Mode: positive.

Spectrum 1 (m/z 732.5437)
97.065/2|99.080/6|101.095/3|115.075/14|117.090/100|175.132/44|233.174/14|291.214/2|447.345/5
[M+NH4]+ of C36H74O13, probably PPG (12), CC(O)COC(C)COC(C)COC(C)COC(C)COC(C)COC(C)COC(C)COC(C)COC(C)COC(C)COC(C)CO. Class: Organooxygen compounds. (p = 0.89). Retention time: 9.8 min.
Peak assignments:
  233.174 C12H25O4+
  175.132 C9H19O3+
  117.090 C6H13O2+
  115.075 C6H11O2+
  99.080 C6H11O+
Ranked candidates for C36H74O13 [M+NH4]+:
  PPG (12), CC(O)COC(C)COC(C)COC(C)COC(C)COC(C)COC(C)COC(C)COC(C)COC(C)COC(C)COC(C)CO, p=0.89
  other, p=0.11

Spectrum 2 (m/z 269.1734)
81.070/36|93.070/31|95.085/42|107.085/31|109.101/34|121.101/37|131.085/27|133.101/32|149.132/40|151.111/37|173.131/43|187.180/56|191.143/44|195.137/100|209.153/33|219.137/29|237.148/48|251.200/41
C15H25O4+; most likely C15H24O4 as [M+H]+. No structure assigned. (p = 0.72). Retention time: 9.8 min.
Peak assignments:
  237.148 C14H21O3+ (loss of CH4O)
  219.137 C14H19O2+ (loss of CH6O2)
  209.153 C13H21O2+ (loss of C2H4O2)
  195.137 C12H19O2+ (loss of C3H6O2)
  191.143 C13H19O+ (loss of C2H6O3)
  173.131 C13H17+ (loss of C2H8O4)
  151.111 C10H15O+
  149.132 C11H17+
  133.101 C10H13+
  131.085 C10H11+
  121.101 C9H13+
  109.101 C8H13+
  107.085 C8H11+
  95.085 C7H11+
  93.070 C7H9+
  81.070 C6H9+

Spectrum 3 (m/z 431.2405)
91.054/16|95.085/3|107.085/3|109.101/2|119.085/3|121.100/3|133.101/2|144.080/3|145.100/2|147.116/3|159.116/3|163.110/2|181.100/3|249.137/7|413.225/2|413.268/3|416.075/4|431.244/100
Fragments with one fitting formula: 159.116 C12H15+, 147.116 C11H15+, 145.100 C11H13+, 144.080 C10H10N+, 133.101 C10H13+, 121.100 C9H13+, 119.085 C9H11+, 109.101 C8H13+, 107.085 C8H11+, 95.085 C7H11+, 91.054 C7H7+. Commonly read as 91.054 (benzyl or tropylium), though other structures fit. Retention time: 9.9 min.

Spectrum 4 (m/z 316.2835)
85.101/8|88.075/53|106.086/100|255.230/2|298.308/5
C18H38NO3+; most likely C18H37NO3 as [M+H]+. No structure assigned. Class: Fatty Acyls. (p = 0.86). Retention time: 10.0 min.
Peak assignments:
  106.086 C4H12NO2+
  88.075 C4H10NO+
  85.101 C6H13+
Ranked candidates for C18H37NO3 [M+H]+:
  N,N-bis(2-hydroxyethyl)tetradecanamide, CCCCCCCCCCCCCC(=O)N(CCO)CCO, p=0.45
  other, p=0.55

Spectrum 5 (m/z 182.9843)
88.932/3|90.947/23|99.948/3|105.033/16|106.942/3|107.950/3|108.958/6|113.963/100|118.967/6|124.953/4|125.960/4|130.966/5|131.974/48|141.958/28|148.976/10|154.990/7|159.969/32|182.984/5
Likely iron adduct ion: FeC5H7N2O2+. (p = 0.91). Retention time: 10.0 min.

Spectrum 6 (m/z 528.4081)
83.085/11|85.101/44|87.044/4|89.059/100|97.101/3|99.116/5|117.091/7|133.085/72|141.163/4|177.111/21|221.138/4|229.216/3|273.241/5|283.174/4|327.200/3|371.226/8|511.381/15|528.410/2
[M+NH4]+ of C26H54O9; a weak lead is CCCCCCCCCCOCCOCCOCCOCCOCCOCCOCCOCCO or something close to it. (p = 0.69). Retention time: 10.0 min.
Peak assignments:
  528.410 precursor
  511.381 C26H55O9+ (loss of NH3)
  371.226 C16H35O9+
  273.241 C16H33O3+
  177.111 C8H17O4+
  133.085 C6H13O3+
  117.091 C6H13O2+
  99.116 C7H15+
  89.059 C4H9O2+
  87.044 C4H7O2+
  85.101 C6H13+
  83.085 C6H11+
Ranked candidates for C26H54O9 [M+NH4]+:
  CCCCCCCCCCOCCOCCOCCOCCOCCOCCOCCOCCO, p=0.69
  other, p=0.31

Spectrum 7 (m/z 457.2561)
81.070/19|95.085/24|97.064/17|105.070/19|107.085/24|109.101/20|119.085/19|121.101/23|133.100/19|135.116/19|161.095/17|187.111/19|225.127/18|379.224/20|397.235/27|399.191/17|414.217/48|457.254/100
Tentative composition C27H37O6+. (p = 0.84). Retention time: 10.0 min.
Peak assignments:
  457.254 precursor
  397.235 C25H33O4+ (loss of C2H4O2)
  379.224 C25H31O3+ (loss of C2H6O3)
  225.127 C16H17O+
  187.111 C13H15O+
  161.095 C11H13O+
  135.116 C10H15+
  133.100 C10H13+
  121.101 C9H13+
  119.085 C9H11+
  109.101 C8H13+
  107.085 C8H11+
  105.070 C8H9+
  97.064 C6H9O+
  95.085 C7H11+
  81.070 C6H9+

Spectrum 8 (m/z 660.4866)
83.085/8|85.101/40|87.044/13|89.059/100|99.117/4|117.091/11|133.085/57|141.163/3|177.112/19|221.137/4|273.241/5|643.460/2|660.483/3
[M+NH4]+ of C32H66O12; a weak lead is CCCCCCCCCCOCCOCCOCCOCCOCCOCCOCCOCCOCCOCCOCCO or something close to it. (p = 0.59). Retention time: 10.0 min.
Peak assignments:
  660.483 precursor
  273.241 C16H33O3+
  221.137 C10H21O5+
  177.112 C8H17O4+
  133.085 C6H13O3+
  117.091 C6H13O2+
  99.117 C7H15+
  89.059 C4H9O2+
  87.044 C4H7O2+
  85.101 C6H13+
  83.085 C6H11+
Ranked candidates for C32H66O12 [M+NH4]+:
  CCCCCCCCCCOCCOCCOCCOCCOCCOCCOCCOCCOCCOCCOCCO, p=0.59
  other, p=0.41

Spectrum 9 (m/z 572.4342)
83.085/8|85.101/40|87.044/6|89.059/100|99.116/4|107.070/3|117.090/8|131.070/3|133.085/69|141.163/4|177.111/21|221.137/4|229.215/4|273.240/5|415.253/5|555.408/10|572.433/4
[M+NH4]+ of C28H58O10; a weak lead is CCCCCCCCCCOCCOCCOCCOCCOCCOCCOCCOCCOCCO or something close to it. (p = 0.56). Retention time: 10.1 min.
Peak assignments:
  572.433 precursor
  555.408 C28H59O10+ (loss of NH3)
  415.253 C18H39O10+
  273.240 C16H33O3+
  229.215 C14H29O2+
  177.111 C8H17O4+
  141.163 C10H21+
  133.085 C6H13O3+
  117.090 C6H13O2+
  99.116 C7H15+
  89.059 C4H9O2+
  87.044 C4H7O2+
  85.101 C6H13+
  83.085 C6H11+
Ranked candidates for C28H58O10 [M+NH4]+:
  CCCCCCCCCCOCCOCCOCCOCCOCCOCCOCCOCCOCCO, p=0.56
  CC(C)CCCCCCCOCCOCCOCCOCCOCCOCCOCCOCCOCCO, p=0.03
  other, p=0.41

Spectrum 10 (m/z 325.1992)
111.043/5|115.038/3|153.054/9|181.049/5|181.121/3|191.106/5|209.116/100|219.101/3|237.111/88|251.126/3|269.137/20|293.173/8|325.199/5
C18H29O5+; most likely C18H28O5 as [M+H]+. No structure assigned. (p = 0.84). Retention time: 10.1 min.
Peak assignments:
  325.199 precursor
  293.173 C17H25O4+ (loss of CH4O)
  269.137 C14H21O5+ (loss of C4H8)
  237.111 C13H17O4+ (loss of C5H12O)
  209.116 C12H17O3+
  191.106 C12H15O2+
  181.049 C9H9O4+
  153.054 C8H9O3+
  111.043 C6H7O2+

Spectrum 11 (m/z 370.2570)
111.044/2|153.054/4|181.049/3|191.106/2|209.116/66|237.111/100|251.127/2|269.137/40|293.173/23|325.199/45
Tentative composition C20H36NO5+. (p = 0.60). Retention time: 10.1 min.
Peak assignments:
  325.199 C18H29O5+ (loss of C2H7N)
  293.173 C17H25O4+ (loss of C3H11NO)
  269.137 C14H21O5+
  209.116 C12H17O3+

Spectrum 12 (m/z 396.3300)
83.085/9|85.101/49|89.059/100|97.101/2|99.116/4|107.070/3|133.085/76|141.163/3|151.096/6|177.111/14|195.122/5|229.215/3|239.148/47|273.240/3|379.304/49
[M+NH4]+ of C20H42O6; a weak lead is 2-[2-[2-[2-(2-decoxyethoxy)ethoxy]ethoxy]ethoxy]ethanol, CCCCCCCCCCOCCOCCOCCOCCOCCO or something close to it. Class: Organooxygen compounds. (p = 0.51). Retention time: 10.1 min.
Peak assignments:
  379.304 C20H43O6+ (loss of NH3)
  239.148 C10H23O6+
  195.122 C8H19O5+
  177.111 C8H17O4+
  151.096 C6H15O4+
  133.085 C6H13O3+
  99.116 C7H15+
  89.059 C4H9O2+
  85.101 C6H13+
  83.085 C6H11+
Ranked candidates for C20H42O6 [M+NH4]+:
  2-[2-[2-[2-(2-decoxyethoxy)ethoxy]ethoxy]ethoxy]ethanol, CCCCCCCCCCOCCOCCOCCOCCOCCO, p=0.51
  CCCCC(C)CCCCOCCOCCOCCOCCOCCO, p=0.06
  CCCCCCC(C)CCOCCOCCOCCOCCOCCO, p=0.05
  CC(C)CCCCCCCOCCOCCOCCOCCOCCO, p=0.04
  CCCCCC(C)CCCOCCOCCOCCOCCOCCO, p=0.04
  other, p=0.30

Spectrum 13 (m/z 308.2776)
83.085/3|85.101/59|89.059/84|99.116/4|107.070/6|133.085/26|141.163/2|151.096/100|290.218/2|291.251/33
[M+NH4]+ of C16H34O4; a weak lead is 2-[2-(2-decoxyethoxy)ethoxy]ethanol, CCCCCCCCCCOCCOCCOCCO or something close to it. (p = 0.56). Retention time: 10.1 min.
Peak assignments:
  291.251 C16H35O4+ (loss of NH3)
  151.096 C6H15O4+
  107.070 C4H11O3+
  85.101 C6H13+
Ranked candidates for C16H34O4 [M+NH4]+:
  2-[2-(2-decoxyethoxy)ethoxy]ethanol, CCCCCCCCCCOCCOCCOCCO, p=0.56
  2-[2-[2-(8-methylnonoxy)ethoxy]ethoxy]ethanol, CC(C)CCCCCCCOCCOCCOCCO, p=0.11
  other, p=0.33

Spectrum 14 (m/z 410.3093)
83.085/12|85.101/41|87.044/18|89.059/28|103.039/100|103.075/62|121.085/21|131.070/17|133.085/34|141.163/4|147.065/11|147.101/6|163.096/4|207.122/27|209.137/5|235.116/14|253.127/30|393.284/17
[M+NH4]+ of C20H40O7; probably 2-[2-[2-[2-(2-decoxyethoxy)ethoxy]ethoxy]ethoxy]acetic acid, CCCCCCCCCCOCCOCCOCCOCCOCC(=O)O or a near isomer. Class: Carboxylic acids and derivatives. (p = 0.71). Retention time: 10.1 min.
Peak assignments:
  393.284 C20H41O7+ (loss of NH3)
  253.127 C10H21O7+
  209.137 C9H21O5+
  207.122 C9H19O5+
  163.096 C7H15O4+
  147.101 C7H15O3+
  147.065 C6H11O4+
  141.163 C10H21+
  133.085 C6H13O3+
  131.070 C6H11O3+
  121.085 C5H13O3+
  103.075 C5H11O2+
  103.039 C4H7O3+
  89.059 C4H9O2+
  87.044 C4H7O2+
  85.101 C6H13+
  83.085 C6H11+
Ranked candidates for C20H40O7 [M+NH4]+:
  2-[2-[2-[2-(2-decoxyethoxy)ethoxy]ethoxy]ethoxy]acetic acid, CCCCCCCCCCOCCOCCOCCOCCOCC(=O)O, p=0.71
  other, p=0.29

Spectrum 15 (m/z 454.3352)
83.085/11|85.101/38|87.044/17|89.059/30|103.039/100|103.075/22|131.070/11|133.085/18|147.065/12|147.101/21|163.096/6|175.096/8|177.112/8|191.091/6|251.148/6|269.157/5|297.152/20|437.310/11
[M+NH4]+ of C22H44O8; a weak lead is CCCCCCCCCCOCCOCCOCCOCCOCCOCC(=O)O or something close to it. (p = 0.57). Retention time: 10.1 min.
Peak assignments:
  437.310 C22H45O8+ (loss of NH3)
  297.152 C12H25O8+
  251.148 C11H23O6+
  191.091 C8H15O5+
  177.112 C8H17O4+
  175.096 C8H15O4+
  163.096 C7H15O4+
  147.101 C7H15O3+
  147.065 C6H11O4+
  133.085 C6H13O3+
  131.070 C6H11O3+
  103.075 C5H11O2+
  103.039 C4H7O3+
  89.059 C4H9O2+
  87.044 C4H7O2+
  85.101 C6H13+
  83.085 C6H11+
Ranked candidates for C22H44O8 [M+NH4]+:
  CCCCCCCCCCOCCOCCOCCOCCOCCOCC(=O)O, p=0.57
  other, p=0.43

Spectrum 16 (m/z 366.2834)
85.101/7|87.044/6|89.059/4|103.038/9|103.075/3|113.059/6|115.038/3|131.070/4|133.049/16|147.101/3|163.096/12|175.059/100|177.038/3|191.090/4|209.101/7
C18H40NO6+; most likely C18H36O6 as [M+NH4]+. No structure assigned. (p = 0.89). Retention time: 10.1 min.
Peak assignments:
  209.101 C8H17O6+
  175.059 C7H11O5+
  163.096 C7H15O4+
  133.049 C5H9O4+
  113.059 C6H9O2+
  103.038 C4H7O3+
  87.044 C4H7O2+
  85.101 C6H13+
Ranked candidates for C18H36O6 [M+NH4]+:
  2-[2-[2-(2-decoxyethoxy)ethoxy]ethoxy]acetic acid, CCCCCCCCCCOCCOCCOCCOCC(=O)O, p=0.29
  other, p=0.71

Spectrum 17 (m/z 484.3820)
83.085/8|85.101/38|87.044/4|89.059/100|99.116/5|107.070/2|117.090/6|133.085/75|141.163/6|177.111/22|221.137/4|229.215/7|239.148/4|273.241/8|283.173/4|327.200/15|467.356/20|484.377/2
[M+NH4]+ of C24H50O8; a weak lead is CCCCCCCCCCOCCOCCOCCOCCOCCOCCOCCO or something close to it. Class: Organooxygen compounds. (p = 0.66). Retention time: 10.1 min.
Peak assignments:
  484.377 precursor
  467.356 C24H51O8+ (loss of NH3)
  327.200 C14H31O8+
  229.215 C14H29O2+
  177.111 C8H17O4+
  141.163 C10H21+
  133.085 C6H13O3+
  117.090 C6H13O2+
  99.116 C7H15+
  89.059 C4H9O2+
  85.101 C6H13+
  83.085 C6H11+
Ranked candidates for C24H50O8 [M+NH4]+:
  CCCCCCCCCCOCCOCCOCCOCCOCCOCCOCCO, p=0.66
  other, p=0.34

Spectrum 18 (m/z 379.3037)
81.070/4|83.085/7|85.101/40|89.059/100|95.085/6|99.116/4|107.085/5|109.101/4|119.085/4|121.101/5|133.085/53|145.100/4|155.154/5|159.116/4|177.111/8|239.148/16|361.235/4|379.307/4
[M+H]+ of C20H42O6; a weak lead is 2-[2-[2-[2-(2-decoxyethoxy)ethoxy]ethoxy]ethoxy]ethanol, CCCCCCCCCCOCCOCCOCCOCCOCCO or something close to it. Class: Organooxygen compounds. (p = 0.62). Retention time: 10.2 min.
Peak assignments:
  379.307 precursor
  239.148 C10H23O6+
  177.111 C8H17O4+
  133.085 C6H13O3+
  121.101 C9H13+
  107.085 C8H11+
  95.085 C7H11+
  89.059 C4H9O2+
  85.101 C6H13+
  83.085 C6H11+
  81.070 C6H9+
Ranked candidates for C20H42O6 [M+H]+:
  2-[2-[2-[2-(2-decoxyethoxy)ethoxy]ethoxy]ethoxy]ethanol, CCCCCCCCCCOCCOCCOCCOCCOCCO, p=0.62
  CCCCCCC(C)CCOCCOCCOCCOCCOCCO, p=0.06
  other, p=0.32

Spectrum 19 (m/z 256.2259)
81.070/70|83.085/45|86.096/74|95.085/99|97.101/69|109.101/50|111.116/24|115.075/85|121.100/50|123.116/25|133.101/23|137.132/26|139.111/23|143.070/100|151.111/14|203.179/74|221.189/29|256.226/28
Composition C15H30NO2+; not identified further. (p = 1.00). Retention time: 10.2 min.
Peak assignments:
  256.226 precursor
  221.189 C15H25O+ (loss of H2O + NH3)
  203.179 C15H23+ (loss of 2 H2O + NH3)
  139.111 C9H15O+
  137.132 C10H17+
  133.101 C10H13+
  123.116 C9H15+
  121.100 C9H13+
  115.075 C6H11O2+
  111.116 C8H15+
  109.101 C8H13+
  97.101 C7H13+
  95.085 C7H11+
  83.085 C6H11+
  81.070 C6H9+

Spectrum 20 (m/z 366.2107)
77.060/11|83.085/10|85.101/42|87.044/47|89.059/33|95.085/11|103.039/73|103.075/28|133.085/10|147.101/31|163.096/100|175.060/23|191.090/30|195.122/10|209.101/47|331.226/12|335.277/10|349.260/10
Tentative composition C16H32NO8+. (p = 0.86). Retention time: 10.2 min.
Peak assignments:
  209.101 C8H17O6+
  195.122 C8H19O5+
  191.090 C8H15O5+
  175.060 C7H11O5+
  163.096 C7H15O4+
  147.101 C7H15O3+
  133.085 C6H13O3+
  103.075 C5H11O2+
  103.039 C4H7O3+
  95.085 C7H11+
  89.059 C4H9O2+
  87.044 C4H7O2+
  85.101 C6H13+
  83.085 C6H11+
  77.060 C3H9O2+

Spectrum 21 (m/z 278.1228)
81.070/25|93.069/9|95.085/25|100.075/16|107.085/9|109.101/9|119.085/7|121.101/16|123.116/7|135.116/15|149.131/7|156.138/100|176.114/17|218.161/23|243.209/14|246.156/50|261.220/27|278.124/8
Fragments with one fitting formula: 100.075 C5H10NO+, 81.070 C6H9+. Retention time: 10.2 min.

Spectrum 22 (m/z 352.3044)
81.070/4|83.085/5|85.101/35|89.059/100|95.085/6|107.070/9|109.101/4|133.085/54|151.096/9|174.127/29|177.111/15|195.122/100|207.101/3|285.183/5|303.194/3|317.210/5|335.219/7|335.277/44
Mass differences fit NH3 to 335.277. Fragments with one fitting formula: 151.096 C6H15O4+, 133.085 C6H13O3+, 107.070 C4H11O3+, 95.085 C7H11+, 89.059 C4H9O2+, 85.101 C6H13+. Commonly read as 133.085 (polyethylene glycol unit), 89.059 (polyethylene glycol unit), though other structures fit. Retention time: 10.2 min.

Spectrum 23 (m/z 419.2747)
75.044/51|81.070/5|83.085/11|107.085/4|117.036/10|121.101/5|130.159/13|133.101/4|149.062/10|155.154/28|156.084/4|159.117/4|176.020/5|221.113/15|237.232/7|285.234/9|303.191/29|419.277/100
Fragments with one fitting formula: 159.117 C12H15+, 155.154 C9H19N2+, 133.101 C10H13+, 130.159 C8H20N+, 121.101 C9H13+, 107.085 C8H11+, 83.085 C6H11+, 81.070 C6H9+, 75.044 C3H7O2+. Retention time: 10.2 min.

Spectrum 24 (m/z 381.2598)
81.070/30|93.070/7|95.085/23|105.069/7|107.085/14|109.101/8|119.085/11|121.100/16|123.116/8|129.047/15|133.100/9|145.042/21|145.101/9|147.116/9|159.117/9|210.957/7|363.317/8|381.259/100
Fragments with one fitting formula: 147.116 C11H15+, 145.101 C11H13+, 133.100 C10H13+, 123.116 C9H15+, 121.100 C9H13+, 119.085 C9H11+, 109.101 C8H13+, 107.085 C8H11+, 105.069 C8H9+, 95.085 C7H11+, 93.070 C7H9+, 81.070 C6H9+. Retention time: 10.2 min.

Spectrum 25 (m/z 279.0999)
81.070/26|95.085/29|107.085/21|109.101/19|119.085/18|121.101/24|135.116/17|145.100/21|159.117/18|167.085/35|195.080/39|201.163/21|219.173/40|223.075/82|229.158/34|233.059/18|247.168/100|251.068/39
C18H15O3+; most likely C18H14O3 as [M+H]+. No structure assigned. Retention time: 10.2 min.

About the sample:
Source given for the study: environmental samples
Mass spectrometer: Q Exactive
Extract: solid phase extraction (PPL), methanol
Method: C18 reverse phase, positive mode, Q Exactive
Material: soil dissolved organic matter
Study: Soil DOM
